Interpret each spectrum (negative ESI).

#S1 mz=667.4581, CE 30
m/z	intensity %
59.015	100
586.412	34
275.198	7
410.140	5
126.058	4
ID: Fragments with one fitting formula: 59.015 C2H3O2-. Ranked ion formulas (unconfirmed): C34H68O10P- (88% of fragment height). tR 33 s.

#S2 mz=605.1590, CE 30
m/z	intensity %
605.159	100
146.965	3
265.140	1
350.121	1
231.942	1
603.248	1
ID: Ranked ion formulas (unconfirmed): C19H35N4O14P2- (85% of fragment height). tR 16 s.

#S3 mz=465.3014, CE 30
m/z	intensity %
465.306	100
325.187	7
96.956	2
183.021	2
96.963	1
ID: Tentatively cholesterol sulfate, CC(C)CCCC(C)C1CCC2C3CC=C4CC(OS(=O)(=O)O)CCC4(C)C3CCC12C or a related isomer (C27H46O4S, [M-H]-). tR 26 s.
Peak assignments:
- 325.187: C18H29O3S-
- 465.306: C27H45O4S- (precursor)
Chance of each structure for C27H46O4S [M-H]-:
- 0.41 cholesterol sulfate, CC(C)CCCC(C)C1CCC2C3CC=C4CC(OS(=O)(=O)O)CCC4(C)C3CCC12C
- 0.59 none of these

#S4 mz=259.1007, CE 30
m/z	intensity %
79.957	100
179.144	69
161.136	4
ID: C10H20NaO4S-; most likely C10H22O4S as [M+Na-2H]-. No structure assigned. This ion alone may not settle the call. tR 23 s.

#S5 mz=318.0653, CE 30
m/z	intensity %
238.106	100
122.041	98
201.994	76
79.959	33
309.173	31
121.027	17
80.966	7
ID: Ranked ion formulas (unconfirmed): C12H16NO7S- (76% of fragment height). tR 25 s.

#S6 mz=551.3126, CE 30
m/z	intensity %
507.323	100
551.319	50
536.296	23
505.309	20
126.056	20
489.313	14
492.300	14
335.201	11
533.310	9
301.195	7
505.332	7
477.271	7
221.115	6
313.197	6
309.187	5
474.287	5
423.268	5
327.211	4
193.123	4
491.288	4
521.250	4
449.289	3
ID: Mass differences fit CO2 to 507.323, CH2O2 to 505.309. Ranked ion formulas (unconfirmed): C29H47N2O6S- (97% of fragment height); C32H43N2O6- (88% of fragment height). tR 35 s.

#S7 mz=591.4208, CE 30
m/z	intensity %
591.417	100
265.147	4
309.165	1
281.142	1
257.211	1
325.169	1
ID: Ranked ion formulas (unconfirmed): C30H59N2O9- (100% of fragment height). tR 28 s.

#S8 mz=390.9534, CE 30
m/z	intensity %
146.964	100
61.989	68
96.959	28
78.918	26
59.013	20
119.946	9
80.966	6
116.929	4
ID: Fragments with one fitting formula: 59.013 C2H3O2-. Ranked ion formulas (unconfirmed): C11H7N2O10S2- (83% of fragment height). tR 21 s.

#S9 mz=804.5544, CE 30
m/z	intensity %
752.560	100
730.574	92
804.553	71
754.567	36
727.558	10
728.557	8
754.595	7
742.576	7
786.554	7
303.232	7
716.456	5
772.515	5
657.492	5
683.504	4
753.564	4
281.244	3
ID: Best ion formula, uncertain: C46H79NO8P-. tR 42 s.

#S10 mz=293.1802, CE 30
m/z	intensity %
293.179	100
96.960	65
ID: C14H29O4S-; most likely C14H30O4S as [M-H]-. No structure assigned. Likely class: Organic sulfuric acids and derivatives. tR 24 s.
Peak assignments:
- 96.960: HO4S-
- 293.179: C14H29O4S- (precursor)
Chance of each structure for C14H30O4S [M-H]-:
- 0.30 Myristyl sulfate, CCCCCCCCCCCCCCOS(=O)(=O)O
- 0.14 sodium-tetradecyl-sulfate, CCCCC(CC)CCC(CC(C)C)OS(=O)(=O)O
- 0.56 none of these

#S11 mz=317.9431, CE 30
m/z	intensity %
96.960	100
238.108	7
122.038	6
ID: Ranked ion formulas (unconfirmed): C10H9BrNO4S- (57% of fragment height). tR 29 s.

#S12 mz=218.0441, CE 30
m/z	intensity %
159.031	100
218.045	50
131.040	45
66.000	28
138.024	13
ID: C11H8NO4-; most likely C11H9NO4 as [M-H]-. No structure assigned. tR 26 s.
Peak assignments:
- 66.000: C3NO-
- 218.045: C11H8NO4- (precursor)
Chance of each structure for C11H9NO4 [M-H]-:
- 0.34 4-hydroxy-8-methoxyquinoline-2-carboxylic acid, COc1cccc2c(O)cc(C(=O)O)nc12
- 0.66 none of these

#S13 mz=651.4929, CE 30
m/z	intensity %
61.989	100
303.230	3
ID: Ranked ion formulas (unconfirmed): C37H67N2O7- (86% of fragment height). tR 37 s.

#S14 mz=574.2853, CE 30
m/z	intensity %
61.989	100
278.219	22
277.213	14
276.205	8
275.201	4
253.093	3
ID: Unknown. tR 41 s.

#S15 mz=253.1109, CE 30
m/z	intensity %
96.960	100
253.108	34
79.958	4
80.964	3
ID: Best ion formula, uncertain: C10H21O5S-. This ion alone may not settle the call. tR 31 s.
Peak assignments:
- 96.960: HO4S-
- 253.108: C10H21O5S- (precursor)

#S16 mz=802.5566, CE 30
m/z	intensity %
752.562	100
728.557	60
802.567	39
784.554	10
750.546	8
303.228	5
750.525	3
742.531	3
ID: Mass differences fit H2O to 784.554, C2H2O3 to 728.557. tR 42 s.

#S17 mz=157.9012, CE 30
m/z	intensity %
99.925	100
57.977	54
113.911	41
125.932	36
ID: Likely inorganic or metal-containing ion. tR 26 s.

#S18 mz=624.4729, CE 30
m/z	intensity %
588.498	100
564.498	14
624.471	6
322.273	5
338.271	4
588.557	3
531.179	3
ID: Tentatively the lipid Cer 37:4;O3 (C37H67NO4, [M+Cl]-). This ion alone may not settle the call. tR 37 s.
Peak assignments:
- 322.273: C20H36NO2-
- 564.498: C35H66NO4-
- 588.498: C37H66NO4-
- 624.471: C37H67ClNO4- (precursor)

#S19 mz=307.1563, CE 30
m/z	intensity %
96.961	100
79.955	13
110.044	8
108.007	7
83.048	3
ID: Ranked ion formulas (unconfirmed): C14H27O5S- (78% of fragment height). tR 27 s.

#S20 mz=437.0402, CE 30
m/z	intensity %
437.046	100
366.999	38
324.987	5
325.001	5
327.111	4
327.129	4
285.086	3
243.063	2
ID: Ranked ion formulas (unconfirmed): C13H19N4O7P2S- (100% of fragment height). tR 23 s.

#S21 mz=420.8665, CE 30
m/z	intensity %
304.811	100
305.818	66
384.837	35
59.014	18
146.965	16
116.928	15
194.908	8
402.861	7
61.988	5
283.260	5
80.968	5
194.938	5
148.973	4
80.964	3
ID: Likely inorganic or metal-containing ion. The spectrum may be mixed. tR 7 s.

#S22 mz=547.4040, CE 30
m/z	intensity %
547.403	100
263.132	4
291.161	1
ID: Best ion formula, uncertain: C33H55O6-. A better scan would help confirm this. tR 23 s.

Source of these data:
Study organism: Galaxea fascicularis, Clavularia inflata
Acquired on: ABI Sciex 6600 TripleTOF
Material: whole coral holobiont
Treatment: heat stress (33 °C)
Method: HILIC, negative mode
Time: 72 h
Sample: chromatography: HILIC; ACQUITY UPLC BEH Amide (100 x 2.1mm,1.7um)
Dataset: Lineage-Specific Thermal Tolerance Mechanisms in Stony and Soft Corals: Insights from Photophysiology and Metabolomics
